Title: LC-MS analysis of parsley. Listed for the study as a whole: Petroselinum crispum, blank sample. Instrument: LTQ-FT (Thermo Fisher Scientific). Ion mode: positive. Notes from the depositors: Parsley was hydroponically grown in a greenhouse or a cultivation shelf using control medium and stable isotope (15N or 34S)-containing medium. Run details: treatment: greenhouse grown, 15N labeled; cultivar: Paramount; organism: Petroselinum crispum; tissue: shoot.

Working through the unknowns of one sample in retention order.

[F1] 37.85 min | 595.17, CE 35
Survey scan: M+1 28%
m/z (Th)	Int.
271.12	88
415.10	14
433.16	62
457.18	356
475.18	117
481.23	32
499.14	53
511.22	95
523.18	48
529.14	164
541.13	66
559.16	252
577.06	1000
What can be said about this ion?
Tentative composition C27H31O15+. This scan alone may not settle the call.

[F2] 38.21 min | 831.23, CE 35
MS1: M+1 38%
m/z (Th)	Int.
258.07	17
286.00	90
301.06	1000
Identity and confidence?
Composition C39H43O20+; not identified further. This scan alone may not settle the call.

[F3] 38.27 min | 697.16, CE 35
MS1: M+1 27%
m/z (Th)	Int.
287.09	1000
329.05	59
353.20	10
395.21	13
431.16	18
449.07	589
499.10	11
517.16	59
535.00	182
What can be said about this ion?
Composition C30H33O19+; not identified further. This scan alone may not settle the call.

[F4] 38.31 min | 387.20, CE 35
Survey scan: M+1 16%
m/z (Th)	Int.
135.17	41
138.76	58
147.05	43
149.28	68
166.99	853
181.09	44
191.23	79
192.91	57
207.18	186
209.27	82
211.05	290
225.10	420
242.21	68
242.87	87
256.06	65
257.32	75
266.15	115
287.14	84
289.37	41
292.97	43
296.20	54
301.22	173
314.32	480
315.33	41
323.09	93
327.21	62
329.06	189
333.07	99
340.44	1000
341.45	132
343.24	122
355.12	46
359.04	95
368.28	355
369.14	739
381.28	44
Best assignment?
Tentative composition C19H31O8+. The call may need more than this one scan.

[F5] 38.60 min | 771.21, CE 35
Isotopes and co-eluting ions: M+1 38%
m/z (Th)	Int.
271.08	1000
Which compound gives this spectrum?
Tentative composition C37H39O18+. This scan alone may not settle the call. (p = 0.83)

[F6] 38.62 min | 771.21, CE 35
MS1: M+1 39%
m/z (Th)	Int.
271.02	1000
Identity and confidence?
Tentative composition C37H39O18+. This scan alone may not settle the call.

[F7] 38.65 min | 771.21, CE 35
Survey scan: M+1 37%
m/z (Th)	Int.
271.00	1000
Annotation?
Tentative composition C37H39O18+. This scan alone may not settle the call.

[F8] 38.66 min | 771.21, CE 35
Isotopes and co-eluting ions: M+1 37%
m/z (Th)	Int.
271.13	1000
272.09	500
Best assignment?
Tentative composition C37H39O18+. This scan alone may not settle the call. (p = 0.83)

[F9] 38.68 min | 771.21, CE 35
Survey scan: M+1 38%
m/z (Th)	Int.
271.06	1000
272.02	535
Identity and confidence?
Tentative composition C37H39O18+. This scan alone may not settle the call.

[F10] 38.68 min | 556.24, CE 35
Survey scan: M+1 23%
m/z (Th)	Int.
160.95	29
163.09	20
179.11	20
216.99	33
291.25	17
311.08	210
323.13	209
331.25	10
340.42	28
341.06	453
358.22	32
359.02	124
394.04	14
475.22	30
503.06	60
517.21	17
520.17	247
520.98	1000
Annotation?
Tentative composition C26H38NO12+. The call may need more than this one scan.

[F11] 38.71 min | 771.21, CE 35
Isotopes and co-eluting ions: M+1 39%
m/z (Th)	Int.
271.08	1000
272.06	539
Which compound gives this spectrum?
Tentative composition C37H39O18+. This scan alone may not settle the call. (p = 0.83)

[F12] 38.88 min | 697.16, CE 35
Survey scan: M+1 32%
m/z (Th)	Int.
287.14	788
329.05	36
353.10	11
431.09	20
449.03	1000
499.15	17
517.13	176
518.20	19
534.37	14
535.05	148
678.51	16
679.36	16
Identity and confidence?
Tentative composition C30H33O19+. This scan alone may not settle the call.

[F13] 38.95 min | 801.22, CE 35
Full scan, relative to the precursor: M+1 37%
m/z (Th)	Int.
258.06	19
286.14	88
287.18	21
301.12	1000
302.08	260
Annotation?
Ion C38H41O19+, likely [M]+ of C38H41O19; structure open. Likely class: Flavonoids. This scan alone may not settle the call. (p = 0.87).
Structure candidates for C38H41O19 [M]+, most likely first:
  COc1cc(C=CC(=O)OCC2OC(Oc3cc4c(OC5OC(CO)C(O)C(O)C5O)cc(O)cc4[o+]c3-c3ccc(O)c(OC)c3)C(O)C(O)C2O)ccc1O (in silico) 0.07
  COc1cc(C=CC(=O)OCC2OC(OCC3OC(Oc4cc5c(O)cc(O)cc5[o+]c4-c4ccc(O)c(OC)c4)C(O)C(O)C3O)C(O)C(O)C2O)ccc1O (in silico) 0.03
  something else 0.90

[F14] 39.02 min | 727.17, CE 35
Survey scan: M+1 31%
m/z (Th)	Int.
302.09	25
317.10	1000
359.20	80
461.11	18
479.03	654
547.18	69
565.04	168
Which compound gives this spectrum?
Ion C31H35O20+, likely [M+H]+ of C31H34O20; structure open. Likely class: Flavonoids. This scan alone may not settle the call. (p = 0.91).
Structure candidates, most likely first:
  COc1cc(-c2oc3cc(OC4OC(CO)C(O)C(O)C4O)cc(O)c3c(=O)c2OC2OC(COC(=O)CC(=O)O)C(O)C(O)C2O)ccc1O as [M+H]+ (in silico) 0.08
  COc1cc(-c2[o+]c3cc(O)cc(OC4OC(COC(=O)CC(=O)O)C(O)C(O)C4O)c3cc2OC2OC(CO)C(O)C(O)C2O)cc(O)c1O as [M]+ 0.04
  something else 0.88

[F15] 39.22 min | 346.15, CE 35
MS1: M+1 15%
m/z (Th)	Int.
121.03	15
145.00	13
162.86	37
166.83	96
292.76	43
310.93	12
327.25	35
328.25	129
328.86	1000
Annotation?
Tentative composition C15H24NO8+. The call may need more than this one scan.

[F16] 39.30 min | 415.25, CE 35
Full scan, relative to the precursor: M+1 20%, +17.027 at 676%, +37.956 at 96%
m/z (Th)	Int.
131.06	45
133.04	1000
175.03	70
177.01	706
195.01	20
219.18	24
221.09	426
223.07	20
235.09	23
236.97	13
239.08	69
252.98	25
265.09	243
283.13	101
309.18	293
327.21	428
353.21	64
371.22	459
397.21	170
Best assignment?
Tentative composition C18H39O10+. The call may need more than this one scan.
